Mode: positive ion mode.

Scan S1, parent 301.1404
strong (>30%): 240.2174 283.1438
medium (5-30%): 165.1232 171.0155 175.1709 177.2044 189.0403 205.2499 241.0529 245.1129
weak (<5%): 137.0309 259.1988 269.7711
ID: Ion formula C16H22NaO4+; adduct and structure open. This ion alone may not settle the call. Retention time: 15.5 min.

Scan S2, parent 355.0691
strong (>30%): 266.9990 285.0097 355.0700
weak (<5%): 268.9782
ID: Likely siloxane background ion. Retention time: 15.6 min.

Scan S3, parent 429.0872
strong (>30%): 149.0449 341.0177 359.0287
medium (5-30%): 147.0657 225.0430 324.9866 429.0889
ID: Likely siloxane background ion. Retention time: 15.7 min.

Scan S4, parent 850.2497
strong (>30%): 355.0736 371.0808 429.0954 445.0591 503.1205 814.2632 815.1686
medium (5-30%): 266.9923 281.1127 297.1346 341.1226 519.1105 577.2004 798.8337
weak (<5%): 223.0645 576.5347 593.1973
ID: Likely siloxane background ion. A better scan would help confirm this. Retention time: 15.7 min.

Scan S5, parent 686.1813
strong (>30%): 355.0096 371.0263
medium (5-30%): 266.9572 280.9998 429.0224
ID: Likely siloxane background ion. A better scan would help confirm this. Retention time: 15.8 min.

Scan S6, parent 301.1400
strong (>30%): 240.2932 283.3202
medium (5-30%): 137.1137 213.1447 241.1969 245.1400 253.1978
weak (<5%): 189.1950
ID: Best ion formula, uncertain: C16H22NaO4+. A better scan would help confirm this. Retention time: 15.9 min.

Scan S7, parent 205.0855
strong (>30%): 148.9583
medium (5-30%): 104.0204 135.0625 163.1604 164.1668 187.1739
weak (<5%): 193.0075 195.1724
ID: Best ion formula, uncertain: C12H13O3+. A better scan would help confirm this. Much of the strong signal is not assigned to this ion. Retention time: 16.0 min.

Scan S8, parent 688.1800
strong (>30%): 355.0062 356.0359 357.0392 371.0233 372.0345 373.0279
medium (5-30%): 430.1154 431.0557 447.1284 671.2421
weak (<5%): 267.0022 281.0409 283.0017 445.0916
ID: Likely siloxane background ion. A better scan would help confirm this. Retention time: 16.0 min.

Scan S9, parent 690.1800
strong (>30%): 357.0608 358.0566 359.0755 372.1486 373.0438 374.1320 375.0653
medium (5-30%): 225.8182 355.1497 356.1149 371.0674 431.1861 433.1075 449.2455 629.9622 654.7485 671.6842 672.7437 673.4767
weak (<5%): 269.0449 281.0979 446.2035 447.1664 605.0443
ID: Ranked ion formulas (unconfirmed): C35H32NO14+, score 0.17. Retention time: 16.1 min.

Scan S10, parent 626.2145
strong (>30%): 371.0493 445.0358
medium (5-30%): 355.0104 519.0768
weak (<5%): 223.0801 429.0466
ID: Likely siloxane background ion. A better scan would help confirm this. Retention time: 16.1 min.

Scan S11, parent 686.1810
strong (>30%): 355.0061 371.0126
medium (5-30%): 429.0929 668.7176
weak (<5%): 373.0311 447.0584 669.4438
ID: Likely siloxane background ion. A better scan would help confirm this. Retention time: 16.1 min.

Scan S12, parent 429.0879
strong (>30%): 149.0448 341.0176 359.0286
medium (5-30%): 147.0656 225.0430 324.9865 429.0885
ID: Likely siloxane background ion. Retention time: 16.1 min.

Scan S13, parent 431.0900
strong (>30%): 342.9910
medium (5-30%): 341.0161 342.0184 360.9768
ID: Likely inorganic or metal-containing ion. A better scan would help confirm this. Retention time: 16.2 min.

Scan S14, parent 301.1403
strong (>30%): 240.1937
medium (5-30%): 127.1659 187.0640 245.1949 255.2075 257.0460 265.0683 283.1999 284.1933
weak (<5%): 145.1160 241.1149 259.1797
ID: Ion formula C16H22NaO4+; adduct and structure open. This ion alone may not settle the call. Retention time: 16.3 min.

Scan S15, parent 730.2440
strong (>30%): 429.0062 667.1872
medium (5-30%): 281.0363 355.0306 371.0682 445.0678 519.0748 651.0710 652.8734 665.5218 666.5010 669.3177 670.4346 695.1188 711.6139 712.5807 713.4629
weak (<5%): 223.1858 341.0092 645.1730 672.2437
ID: Likely siloxane background ion. A better scan would help confirm this. Retention time: 16.3 min.

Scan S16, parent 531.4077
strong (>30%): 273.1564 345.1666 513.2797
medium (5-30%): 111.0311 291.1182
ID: Best ion formula, uncertain: C30H59O5S+. A better scan would help confirm this. Much of the strong signal is not assigned to this ion. Retention time: 16.5 min.

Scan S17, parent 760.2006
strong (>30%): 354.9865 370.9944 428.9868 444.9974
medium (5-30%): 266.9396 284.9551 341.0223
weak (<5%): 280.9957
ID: Likely siloxane background ion. A better scan would help confirm this. Retention time: 16.8 min.

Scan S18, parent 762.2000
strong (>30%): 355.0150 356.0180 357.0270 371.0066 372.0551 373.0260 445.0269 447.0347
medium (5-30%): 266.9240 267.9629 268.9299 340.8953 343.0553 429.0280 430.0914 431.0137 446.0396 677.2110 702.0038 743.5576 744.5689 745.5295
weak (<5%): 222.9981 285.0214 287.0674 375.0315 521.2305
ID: Likely siloxane background ion. A better scan would help confirm this. Retention time: 16.8 min.

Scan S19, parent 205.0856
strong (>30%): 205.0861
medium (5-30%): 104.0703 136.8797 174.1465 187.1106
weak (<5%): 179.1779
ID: Best ion formula, uncertain: C12H13O3+. A better scan would help confirm this. Retention time: 16.9 min.

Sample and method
Mass spectrometer: LTQ Velos ETD
Sample: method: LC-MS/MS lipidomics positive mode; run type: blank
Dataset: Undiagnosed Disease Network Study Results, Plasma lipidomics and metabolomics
